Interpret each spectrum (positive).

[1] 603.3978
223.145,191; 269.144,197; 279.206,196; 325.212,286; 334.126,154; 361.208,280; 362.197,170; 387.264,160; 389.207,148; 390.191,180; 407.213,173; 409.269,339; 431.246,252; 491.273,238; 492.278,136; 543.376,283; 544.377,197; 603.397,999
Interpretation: Mass differences fit C2H4O2 to 543.376. Formula: undetermined. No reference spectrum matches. tR 8.8 min.

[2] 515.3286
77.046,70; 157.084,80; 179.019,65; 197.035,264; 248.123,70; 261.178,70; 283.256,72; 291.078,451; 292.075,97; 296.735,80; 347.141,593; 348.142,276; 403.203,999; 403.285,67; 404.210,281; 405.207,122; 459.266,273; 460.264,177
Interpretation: Mass differences fit C4H8 to 459.266. Assigned ions: 459.266 C27H40O4P+, 403.203 C23H32O4P+, 347.141 C19H24O4P+, 291.078 C15H16O4P+. C31H48O4P+; most likely C31H47O4P as [M+H]+. No structure assigned. Estimated probability 0.85. tR 9.5 min.
Possible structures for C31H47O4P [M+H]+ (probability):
- 0.06 CC(=O)CP(=O)(Oc1ccc(C(C)(C)C)cc1C(C)(C)C)Oc1ccc(C(C)(C)C)cc1C(C)(C)C (in silico)
- 0.06 CC(C)(C)c1cc2c(c(C(C)(C)C)c1)OP(=O)(O)Oc1c(cc(C(C)(C)C)cc1C(C)(C)C)CCC2
- 0.88 something else

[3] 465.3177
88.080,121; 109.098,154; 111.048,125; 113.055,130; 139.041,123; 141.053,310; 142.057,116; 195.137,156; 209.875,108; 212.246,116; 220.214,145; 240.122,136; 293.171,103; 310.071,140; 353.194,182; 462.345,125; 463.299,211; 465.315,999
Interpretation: Formula: undetermined. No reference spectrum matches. tR 9.5 min.

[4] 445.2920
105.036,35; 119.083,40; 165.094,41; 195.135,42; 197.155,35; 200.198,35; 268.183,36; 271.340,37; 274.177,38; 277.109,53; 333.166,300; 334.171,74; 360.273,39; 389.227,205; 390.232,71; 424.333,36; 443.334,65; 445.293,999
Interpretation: Mass differences fit C4H8 to 389.227. Formula candidates: C22H41N2O7+ 0.10. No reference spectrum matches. tR 8.9 min.

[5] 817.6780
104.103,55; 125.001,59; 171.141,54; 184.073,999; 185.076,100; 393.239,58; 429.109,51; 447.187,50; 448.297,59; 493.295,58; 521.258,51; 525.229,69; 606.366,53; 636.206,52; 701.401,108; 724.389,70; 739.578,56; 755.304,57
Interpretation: Tentatively the lipid PC O-38:2 (C46H90NO7P, [M+NH4]+). Estimated probability 0.65. tR 7.6 min.

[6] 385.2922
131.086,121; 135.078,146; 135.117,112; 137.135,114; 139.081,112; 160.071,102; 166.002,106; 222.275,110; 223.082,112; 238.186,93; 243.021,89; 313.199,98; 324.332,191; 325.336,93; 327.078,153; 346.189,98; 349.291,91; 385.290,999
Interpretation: Small ions: 135.117 C10H15+, 131.086 C10H11+. Formula: undetermined. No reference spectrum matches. tR 7.8 min.

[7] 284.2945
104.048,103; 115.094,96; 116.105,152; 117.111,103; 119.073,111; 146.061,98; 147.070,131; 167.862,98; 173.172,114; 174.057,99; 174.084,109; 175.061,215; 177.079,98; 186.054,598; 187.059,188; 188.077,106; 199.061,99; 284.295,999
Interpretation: Ion formula probably C18H38NO+. This scan alone may not settle the call. Some main peaks are unassigned, so the spectrum may be mixed. tR 9.2 min.

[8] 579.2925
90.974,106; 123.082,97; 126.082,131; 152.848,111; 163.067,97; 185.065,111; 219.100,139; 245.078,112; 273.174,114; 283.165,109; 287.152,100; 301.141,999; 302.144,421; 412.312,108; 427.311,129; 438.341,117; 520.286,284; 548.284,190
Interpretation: Main product ions: 301.141 C16H22NaO4+, 245.078 C12H14NaO4+, 185.065 C5H13O7+. Ion formula probably C32H44NaO8+. Estimated probability 0.60. tR 7.4 min.

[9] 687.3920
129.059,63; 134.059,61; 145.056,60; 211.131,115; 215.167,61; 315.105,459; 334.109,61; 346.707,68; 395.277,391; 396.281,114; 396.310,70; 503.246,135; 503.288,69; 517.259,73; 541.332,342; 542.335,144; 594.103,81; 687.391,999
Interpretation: Mass differences fit C6H10O4 to 541.332. Formula: undetermined. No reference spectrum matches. tR 7.2 min.

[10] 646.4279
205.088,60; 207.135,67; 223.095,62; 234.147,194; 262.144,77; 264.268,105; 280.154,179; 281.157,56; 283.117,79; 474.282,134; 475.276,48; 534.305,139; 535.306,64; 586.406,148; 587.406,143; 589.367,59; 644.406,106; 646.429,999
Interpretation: Mass differences fit C2H4O2 to 586.406. Formula: undetermined. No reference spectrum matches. tR 9.6 min.

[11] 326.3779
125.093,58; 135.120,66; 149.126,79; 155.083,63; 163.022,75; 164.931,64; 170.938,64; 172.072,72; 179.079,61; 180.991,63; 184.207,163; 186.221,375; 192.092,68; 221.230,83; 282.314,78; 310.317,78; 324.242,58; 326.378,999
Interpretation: Main product ions: 282.314 C19H40N+, 186.221 C12H28N+, 184.207 C12H26N+. [M]+ of C22H48N; a weak lead is Didecyl-dimethylammonium, CCCCCCCCCC[N+](C)(C)CCCCCCCCCC or something close to it. tR 7.9 min.

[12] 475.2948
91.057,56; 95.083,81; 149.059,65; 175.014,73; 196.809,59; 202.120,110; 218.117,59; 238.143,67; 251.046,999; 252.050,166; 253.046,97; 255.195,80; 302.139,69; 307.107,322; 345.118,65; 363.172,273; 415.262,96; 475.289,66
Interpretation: C28H44O4P+; most likely C28H43O4P as [M+H]+. No structure assigned. This scan alone may not settle the call. Estimated probability 0.71. tR 8.2 min.
Possible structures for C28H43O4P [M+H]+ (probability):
- 0.15 CC(C)(C)CC(C)(C)c1ccc(OP(=O)(O)Oc2ccc(C(C)(C)CC(C)(C)C)cc2)cc1
- 0.10 bis(4-tert-butylphenyl) 2-ethylhexyl phosphate, CCCCC(CC)COP(=O)(Oc1ccc(C(C)(C)C)cc1)Oc1ccc(C(C)(C)C)cc1
- 0.75 something else

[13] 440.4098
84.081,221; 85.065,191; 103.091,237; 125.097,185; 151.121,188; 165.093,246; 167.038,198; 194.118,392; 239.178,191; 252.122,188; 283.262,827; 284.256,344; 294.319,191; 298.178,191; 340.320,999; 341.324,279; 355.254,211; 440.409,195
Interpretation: Ion formula probably C27H54NO3+. This scan alone may not settle the call. Some main peaks are unassigned, so the spectrum may be mixed. tR 7.7 min.

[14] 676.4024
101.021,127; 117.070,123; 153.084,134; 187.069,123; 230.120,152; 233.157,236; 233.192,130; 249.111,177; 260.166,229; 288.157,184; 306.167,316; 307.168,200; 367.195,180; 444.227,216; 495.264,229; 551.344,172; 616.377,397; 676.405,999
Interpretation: Mass differences fit C2H4O2 to 616.377. Small ions: 117.070 C9H9+. Formula: undetermined. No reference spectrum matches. tR 8.7 min.

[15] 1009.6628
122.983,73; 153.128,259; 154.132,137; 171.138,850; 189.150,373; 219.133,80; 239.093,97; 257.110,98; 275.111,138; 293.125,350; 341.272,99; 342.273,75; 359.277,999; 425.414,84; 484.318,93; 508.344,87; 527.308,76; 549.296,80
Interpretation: Ion formula probably C52H97O18+. This scan alone may not settle the call. Estimated probability 0.69. tR 7.4 min.
Possible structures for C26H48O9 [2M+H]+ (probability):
- 0.30 Rha-C10-C10, CCCCCCCC(CC(=O)O)OC(=O)CC(CCCCCCC)OC1OC(C)C(O)C(O)C1O
- 0.70 something else

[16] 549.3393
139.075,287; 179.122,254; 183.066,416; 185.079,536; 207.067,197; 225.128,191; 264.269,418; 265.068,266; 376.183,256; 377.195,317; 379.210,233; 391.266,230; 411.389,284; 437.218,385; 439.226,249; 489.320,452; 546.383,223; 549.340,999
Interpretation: Mass differences fit C2H4O2 to 489.320. Formula: undetermined. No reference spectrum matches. tR 9.4 min.

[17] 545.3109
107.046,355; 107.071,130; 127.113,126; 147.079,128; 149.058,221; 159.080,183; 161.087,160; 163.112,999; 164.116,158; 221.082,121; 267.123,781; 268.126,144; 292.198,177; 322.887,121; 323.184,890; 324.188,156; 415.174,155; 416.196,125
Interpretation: Fragment formulas: 415.174 C23H27O7+, 323.184 C18H27O5+, 267.123 C14H19O5+, 163.112 C11H15O+, 159.080 C11H11O+, 107.071 C4H11O3+. Ion formula probably C31H45O8+. Estimated probability 0.89. tR 8.5 min.
Possible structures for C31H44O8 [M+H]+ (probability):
- 0.29 CC(C)(C)c1cc(CCC(=O)OCC(CO)(CO)COC(=O)CCc2ccc(O)c(C(C)(C)C)c2)ccc1O
- 0.71 something else

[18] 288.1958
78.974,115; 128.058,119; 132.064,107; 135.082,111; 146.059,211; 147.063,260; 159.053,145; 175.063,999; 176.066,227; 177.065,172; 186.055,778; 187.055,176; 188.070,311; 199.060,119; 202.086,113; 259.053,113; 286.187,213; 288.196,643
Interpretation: Fragments: 202.086 C12H12NO2+, 188.070 C11H10NO2+. Ion formula C18H26NO2+; adduct and structure open. Some main peaks are unassigned, so the spectrum may be mixed. tR 9.0 min.

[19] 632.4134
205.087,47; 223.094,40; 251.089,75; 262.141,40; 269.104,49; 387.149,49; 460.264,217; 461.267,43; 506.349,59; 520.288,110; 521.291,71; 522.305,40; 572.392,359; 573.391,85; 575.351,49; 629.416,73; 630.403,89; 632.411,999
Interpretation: Mass differences fit C2H4O2 to 572.392. Main product ions: 520.288 C26H43NNaO8+, 460.264 C24H39NNaO6+. Ion formula probably C34H59NNaO8+. Estimated probability 0.58. tR 9.0 min.

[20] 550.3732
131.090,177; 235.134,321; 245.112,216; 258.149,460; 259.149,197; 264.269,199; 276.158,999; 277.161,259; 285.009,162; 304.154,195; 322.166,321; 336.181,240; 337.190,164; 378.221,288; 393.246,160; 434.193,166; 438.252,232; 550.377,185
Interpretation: Formula: undetermined. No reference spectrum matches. tR 8.8 min.

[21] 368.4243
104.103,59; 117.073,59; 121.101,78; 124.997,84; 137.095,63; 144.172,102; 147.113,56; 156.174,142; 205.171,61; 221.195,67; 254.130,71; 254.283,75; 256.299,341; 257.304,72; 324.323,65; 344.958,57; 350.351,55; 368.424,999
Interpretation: Assigned ions: 256.299 C17H38N+, 254.283 C17H36N+, 156.174 C10H22N+. C25H54N+; most likely C25H54N as [M]+. No structure assigned. tR 8.3 min.

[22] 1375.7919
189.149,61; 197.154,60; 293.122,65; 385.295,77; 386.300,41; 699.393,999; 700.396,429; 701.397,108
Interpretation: Ion formula C68H120NaO26+; adduct and structure open. Another ion of the same compound would help confirm this. Some main peaks are unassigned, so the spectrum may be mixed. tR 7.3 min.

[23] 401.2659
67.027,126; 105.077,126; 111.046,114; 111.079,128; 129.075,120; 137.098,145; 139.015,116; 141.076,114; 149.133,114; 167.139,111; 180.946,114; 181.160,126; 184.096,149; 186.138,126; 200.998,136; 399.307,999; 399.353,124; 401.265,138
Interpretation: Ion formula probably C23H38NaO4+. Another ion of the same compound would help confirm this. Some main peaks are unassigned, so the spectrum may be mixed. tR 8.0 min.

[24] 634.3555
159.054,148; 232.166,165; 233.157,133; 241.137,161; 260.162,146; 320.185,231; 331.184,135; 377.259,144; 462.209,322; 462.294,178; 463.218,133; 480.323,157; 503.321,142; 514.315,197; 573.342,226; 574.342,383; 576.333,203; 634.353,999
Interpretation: Ion formula probably C30H48N7O8+. The call may need more than this one scan. Estimated probability 0.64. tR 8.0 min.

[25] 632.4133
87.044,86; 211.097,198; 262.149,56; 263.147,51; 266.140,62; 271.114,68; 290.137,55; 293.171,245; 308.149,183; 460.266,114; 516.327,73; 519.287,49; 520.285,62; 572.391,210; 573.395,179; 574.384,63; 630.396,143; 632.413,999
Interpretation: Mass differences fit C2H4O2 to 572.391. Small ions: 87.044 C4H7O2+. Formula: undetermined. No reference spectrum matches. tR 9.5 min.

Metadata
Study organism: Homo sapiens
MS platform: maXis
Preparation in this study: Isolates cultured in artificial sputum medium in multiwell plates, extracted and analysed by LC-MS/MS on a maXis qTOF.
Medium: artificial sputum medium
Material: culture
Dataset: CF Strains ASM Media
